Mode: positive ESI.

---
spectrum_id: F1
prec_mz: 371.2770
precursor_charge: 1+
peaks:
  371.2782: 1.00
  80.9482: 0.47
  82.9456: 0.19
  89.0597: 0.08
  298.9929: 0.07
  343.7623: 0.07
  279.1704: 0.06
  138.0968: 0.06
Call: Composition C19H40NaO5+; not identified further. Another ion of the same compound would help confirm this. Observed at 9.0 min.

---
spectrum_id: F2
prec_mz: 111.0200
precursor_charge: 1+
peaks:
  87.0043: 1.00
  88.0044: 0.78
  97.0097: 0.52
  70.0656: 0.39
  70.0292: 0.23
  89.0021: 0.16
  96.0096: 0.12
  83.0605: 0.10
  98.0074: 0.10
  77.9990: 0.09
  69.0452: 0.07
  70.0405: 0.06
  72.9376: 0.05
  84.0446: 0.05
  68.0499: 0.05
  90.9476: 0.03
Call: Formula: undetermined. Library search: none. Observed at 9.6 min.

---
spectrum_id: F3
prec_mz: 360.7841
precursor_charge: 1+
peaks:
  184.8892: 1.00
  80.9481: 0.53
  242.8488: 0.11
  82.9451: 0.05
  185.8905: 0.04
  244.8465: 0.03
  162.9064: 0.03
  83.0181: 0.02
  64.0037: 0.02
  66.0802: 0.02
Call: Likely inorganic or metal-containing ion. Estimated probability 0.80. Observed at 9.9 min.

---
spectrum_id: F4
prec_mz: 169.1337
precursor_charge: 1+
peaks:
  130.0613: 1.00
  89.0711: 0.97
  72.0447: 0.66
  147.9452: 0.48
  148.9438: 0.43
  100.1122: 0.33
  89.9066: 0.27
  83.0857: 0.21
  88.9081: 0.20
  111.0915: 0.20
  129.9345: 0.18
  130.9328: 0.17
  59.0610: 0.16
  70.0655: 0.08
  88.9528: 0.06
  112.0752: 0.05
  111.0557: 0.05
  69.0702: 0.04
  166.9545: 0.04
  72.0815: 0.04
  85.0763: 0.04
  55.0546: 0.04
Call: Ion C9H17N2O+, likely [M+H]+ of C9H16N2O; structure open. Much of the strong signal is not assigned to this ion. Observed at 9.9 min.

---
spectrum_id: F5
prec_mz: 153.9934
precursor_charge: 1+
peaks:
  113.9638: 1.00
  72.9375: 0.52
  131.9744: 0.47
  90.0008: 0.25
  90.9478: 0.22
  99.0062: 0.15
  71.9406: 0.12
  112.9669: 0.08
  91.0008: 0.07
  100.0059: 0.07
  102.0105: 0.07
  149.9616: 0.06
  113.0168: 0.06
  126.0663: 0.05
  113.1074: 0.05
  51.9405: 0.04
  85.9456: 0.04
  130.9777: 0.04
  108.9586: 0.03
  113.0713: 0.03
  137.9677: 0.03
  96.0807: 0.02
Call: Likely inorganic or metal-containing ion. Estimated probability 0.80. Observed at 10.0 min.

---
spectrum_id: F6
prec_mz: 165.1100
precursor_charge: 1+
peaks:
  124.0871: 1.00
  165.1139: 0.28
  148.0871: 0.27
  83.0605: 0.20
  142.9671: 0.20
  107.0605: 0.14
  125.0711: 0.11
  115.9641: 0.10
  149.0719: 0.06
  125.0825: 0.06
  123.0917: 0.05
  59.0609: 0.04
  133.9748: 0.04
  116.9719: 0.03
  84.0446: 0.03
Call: Formula: undetermined. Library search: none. Observed at 10.0 min.

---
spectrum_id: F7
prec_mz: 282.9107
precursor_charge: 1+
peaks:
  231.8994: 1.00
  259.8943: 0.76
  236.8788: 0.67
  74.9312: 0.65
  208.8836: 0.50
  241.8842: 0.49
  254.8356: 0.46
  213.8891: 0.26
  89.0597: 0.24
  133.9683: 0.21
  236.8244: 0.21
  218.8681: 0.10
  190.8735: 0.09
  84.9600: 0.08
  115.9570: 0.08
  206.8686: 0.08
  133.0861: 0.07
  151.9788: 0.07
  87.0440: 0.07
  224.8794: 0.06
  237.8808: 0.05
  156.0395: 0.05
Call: Likely inorganic or metal-containing ion. Estimated probability 0.80. Observed at 10.2 min.

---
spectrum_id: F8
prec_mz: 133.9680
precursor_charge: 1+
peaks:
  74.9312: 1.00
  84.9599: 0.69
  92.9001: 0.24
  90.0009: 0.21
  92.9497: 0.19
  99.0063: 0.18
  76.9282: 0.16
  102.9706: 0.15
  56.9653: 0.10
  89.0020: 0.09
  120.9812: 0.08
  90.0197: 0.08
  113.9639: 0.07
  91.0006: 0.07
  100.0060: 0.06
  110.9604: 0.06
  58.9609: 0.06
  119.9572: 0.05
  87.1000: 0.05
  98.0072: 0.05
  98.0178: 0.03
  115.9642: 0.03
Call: Likely inorganic or metal-containing ion. Estimated probability 0.80. Observed at 10.4 min.

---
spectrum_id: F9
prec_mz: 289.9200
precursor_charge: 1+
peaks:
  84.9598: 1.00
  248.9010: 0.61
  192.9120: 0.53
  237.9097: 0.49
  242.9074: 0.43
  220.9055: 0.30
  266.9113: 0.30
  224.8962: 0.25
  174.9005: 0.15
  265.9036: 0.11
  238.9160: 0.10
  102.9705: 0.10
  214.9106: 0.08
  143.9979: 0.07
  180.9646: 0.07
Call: Likely inorganic or metal-containing ion. Estimated probability 0.80. Observed at 10.6 min.

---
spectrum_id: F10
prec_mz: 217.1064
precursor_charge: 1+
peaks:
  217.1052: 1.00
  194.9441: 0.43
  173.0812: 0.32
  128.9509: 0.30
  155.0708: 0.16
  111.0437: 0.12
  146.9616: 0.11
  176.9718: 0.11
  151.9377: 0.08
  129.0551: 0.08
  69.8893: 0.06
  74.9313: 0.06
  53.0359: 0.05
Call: Ion formula probably C9H14N4NaO+. Observed at 10.9 min.

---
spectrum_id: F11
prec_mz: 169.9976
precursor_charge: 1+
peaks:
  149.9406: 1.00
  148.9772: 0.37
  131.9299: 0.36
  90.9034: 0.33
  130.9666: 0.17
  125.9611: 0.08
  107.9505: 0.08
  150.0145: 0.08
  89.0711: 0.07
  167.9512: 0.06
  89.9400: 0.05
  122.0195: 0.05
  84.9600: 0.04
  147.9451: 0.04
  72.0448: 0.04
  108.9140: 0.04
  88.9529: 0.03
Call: Likely inorganic or metal-containing ion. Estimated probability 0.80. Observed at 11.2 min.

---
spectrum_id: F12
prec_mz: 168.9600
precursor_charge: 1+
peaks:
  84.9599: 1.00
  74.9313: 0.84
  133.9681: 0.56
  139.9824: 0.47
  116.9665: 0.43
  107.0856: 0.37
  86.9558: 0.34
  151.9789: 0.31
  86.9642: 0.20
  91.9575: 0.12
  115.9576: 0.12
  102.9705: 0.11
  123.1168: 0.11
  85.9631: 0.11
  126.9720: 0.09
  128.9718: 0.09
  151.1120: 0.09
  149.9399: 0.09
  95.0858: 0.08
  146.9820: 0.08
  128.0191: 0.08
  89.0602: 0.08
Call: Likely inorganic or metal-containing ion. Estimated probability 0.80. Observed at 11.2 min.

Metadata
Acquired on: Q Exactive
Study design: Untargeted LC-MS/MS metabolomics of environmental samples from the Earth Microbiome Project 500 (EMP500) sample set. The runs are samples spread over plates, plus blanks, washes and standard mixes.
Run type: blank
Method: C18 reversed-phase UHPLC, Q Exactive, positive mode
Study: EMP 500 Metabolomics
